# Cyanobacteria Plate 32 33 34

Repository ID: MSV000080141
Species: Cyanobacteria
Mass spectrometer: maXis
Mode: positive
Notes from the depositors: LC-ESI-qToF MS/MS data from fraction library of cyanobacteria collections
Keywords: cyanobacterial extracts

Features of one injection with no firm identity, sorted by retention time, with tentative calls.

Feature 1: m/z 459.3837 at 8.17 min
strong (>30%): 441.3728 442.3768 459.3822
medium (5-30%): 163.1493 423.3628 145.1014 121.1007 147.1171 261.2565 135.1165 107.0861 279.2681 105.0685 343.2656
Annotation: Likely formula C30H50O3 ([M+H]+, ion C30H51O3+).
Fragment ions: 107.0861 C8H11+ | 121.1007 C9H13+ | 135.1165 C10H15+ | 145.1014 C11H13+ | 147.1171 C11H15+ | 261.2565 C19H33+ | 279.2681 C19H35O+ | 423.3628 C30H47O+ (2 H2O lost) | 441.3728 C30H49O2+ (H2O lost) | 459.3822 C30H51O3+ (precursor)

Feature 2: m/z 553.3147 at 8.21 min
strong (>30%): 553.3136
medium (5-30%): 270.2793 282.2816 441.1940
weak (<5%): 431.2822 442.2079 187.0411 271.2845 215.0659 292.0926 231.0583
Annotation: Ion formula C31H46NaO7+; adduct and structure open. This ion alone may not settle the call.

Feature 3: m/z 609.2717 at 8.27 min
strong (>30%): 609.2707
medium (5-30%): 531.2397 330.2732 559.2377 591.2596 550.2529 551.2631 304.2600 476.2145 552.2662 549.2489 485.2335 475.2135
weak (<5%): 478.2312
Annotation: Likely formula C35H36N4O6 ([M+H]+, ion C35H37N4O6+). Class: Tetrapyrroles and derivatives.
Fragment ions: 478.2312 C27H32N3O5+ | 531.2397 C33H31N4O3+ (C2H6O3 lost) | 549.2489 C33H33N4O4+ (C2H4O2 lost) | 551.2631 C33H35N4O4+ (C2H2O2 lost) | 591.2596 C35H35N4O5+ (H2O lost) | 609.2707 C35H37N4O6+ (precursor)

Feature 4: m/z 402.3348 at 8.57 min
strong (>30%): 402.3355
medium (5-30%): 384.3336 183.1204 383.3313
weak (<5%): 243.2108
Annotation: Ion formula probably C26H44NO2+. A better scan would help confirm this.

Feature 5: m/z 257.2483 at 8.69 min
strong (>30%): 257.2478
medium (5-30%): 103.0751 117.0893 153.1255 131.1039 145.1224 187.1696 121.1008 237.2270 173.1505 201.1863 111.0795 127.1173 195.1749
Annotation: Likely formula C16H32O2 ([M+H]+, ion C16H33O2+).

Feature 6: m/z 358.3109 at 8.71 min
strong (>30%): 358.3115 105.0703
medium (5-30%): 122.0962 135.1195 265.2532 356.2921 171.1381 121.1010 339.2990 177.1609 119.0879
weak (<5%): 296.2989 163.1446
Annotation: Likely formula C24H39NO ([M+H]+, ion C24H40NO+).
Fragment ions: 105.0703 C8H9+ | 121.1010 C9H13+ | 122.0962 C8H12N+ | 265.2532 C18H33O+ (C6H7N lost) | 358.3115 C24H40NO+ (precursor)
Chance of each structure for C24H41NO2 [M+H-H2O]+: 16% 9-hydroxy-N-(2-phenylethyl)hexadecanamide, CCCCCCCC(O)CCCCCCCC(=O)NCCc1ccccc1 | 84% other

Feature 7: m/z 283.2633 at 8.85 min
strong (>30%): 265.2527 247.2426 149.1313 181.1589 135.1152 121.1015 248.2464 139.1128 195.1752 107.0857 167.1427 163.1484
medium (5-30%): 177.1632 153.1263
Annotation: Likely formula C18H34O2 ([M+H]+, ion C18H35O2+).

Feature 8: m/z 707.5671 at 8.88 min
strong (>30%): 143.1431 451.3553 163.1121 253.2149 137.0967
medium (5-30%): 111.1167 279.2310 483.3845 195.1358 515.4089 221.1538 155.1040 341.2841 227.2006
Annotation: Small ions: 163.1121 C11H15O+, 137.0967 C9H13O+, 111.1167 C8H15+. Formula: undetermined. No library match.
